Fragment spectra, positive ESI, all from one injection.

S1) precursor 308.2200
71.086 = 59 (C5H11+)
81.070 = 24 (C6H9+)
93.070 = 20 (C7H9+)
95.085 = 23 (C7H11+)
99.080 = 49 (C6H11O+)
107.086 = 36 (C8H11+)
125.096 = 26
135.117 = 21 (C10H15+ (loss of C8H15NO3))
164.107 = 50 (C10H14NO+ (loss of C8H16O2))
192.138 = 100 (C12H18NO+ (loss of C6H12O2))
207.138 = 26 (C13H19O2+ (loss of C5H11NO))
290.211 = 77 (C18H28NO2+ (loss of H2O))
291.190 = 23
308.221 = 19 (precursor)
Interpretation: Ion C18H30NO3+, likely [M+H]+ of C18H29NO3; structure open. It comes off at 4.0 min.

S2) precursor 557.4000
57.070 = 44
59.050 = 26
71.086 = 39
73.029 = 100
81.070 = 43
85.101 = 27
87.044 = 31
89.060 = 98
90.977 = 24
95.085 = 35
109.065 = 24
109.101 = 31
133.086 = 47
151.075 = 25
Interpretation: Low-mass fragments fit 109.101 C8H13+, 95.085 C7H11+, 89.060 C4H9O2+, 87.044 C4H7O2+, 85.101 C6H13+, 81.070 C6H9+, 73.029 C3H5O2+, 71.086 C5H11+, 59.050 C3H7O+, 57.070 C4H9+. Commonly read as 89.060 (polyethylene glycol unit), though other structures fit. No formula scored well. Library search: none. It comes off at 5.0 min.

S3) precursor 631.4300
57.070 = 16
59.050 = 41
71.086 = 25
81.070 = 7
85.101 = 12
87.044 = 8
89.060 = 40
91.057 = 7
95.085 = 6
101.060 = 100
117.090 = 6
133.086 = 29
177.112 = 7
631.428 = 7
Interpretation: Low-mass fragments fit 95.085 C7H11+, 89.060 C4H9O2+, 87.044 C4H7O2+, 85.101 C6H13+, 81.070 C6H9+, 71.086 C5H11+, 59.050 C3H7O+, 57.070 C4H9+. Commonly read as 89.060 (polyethylene glycol unit), though other structures fit. No formula scored well. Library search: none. It comes off at 5.4 min.

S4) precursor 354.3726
52.046 = 2
52.066 = 2
87.044 = 3
95.085 = 3 (C7H11+)
103.075 = 3
109.101 = 3 (C8H13+)
118.923 = 2
284.294 = 11 (C18H38NO+ (loss of C5H10))
354.373 = 100 (precursor)
Interpretation: Tentative composition C23H48NO+. It comes off at 5.8 min.
Ranked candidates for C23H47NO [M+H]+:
0.07 N-pentan-3-yloctadecanamide, CCCCCCCCCCCCCCCCCC(=O)NC(CC)CC
0.03 amylamine-C18:0, CCCCCCCCCCCCCCCCCC(=O)NCCCCC
0.03 N-(3-methylbutyl)octadecanamide, CCCCCCCCCCCCCCCCCC(=O)NCCC(C)C
0.87 something else

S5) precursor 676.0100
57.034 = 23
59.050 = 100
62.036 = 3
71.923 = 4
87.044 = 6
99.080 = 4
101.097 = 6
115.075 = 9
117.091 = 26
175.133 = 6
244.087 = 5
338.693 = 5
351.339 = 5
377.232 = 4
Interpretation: Low-mass fragments fit 101.097 C6H13O+, 87.044 C4H7O2+, 59.050 C3H7O+, 57.034 C3H5O+. No formula scored well. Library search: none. It comes off at 6.3 min.

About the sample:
Species: Homo sapiens
MS platform: Q Exactive
Time: day 0
Material: oral cavity swab
Extract: ethanol-water (9:1)
Method: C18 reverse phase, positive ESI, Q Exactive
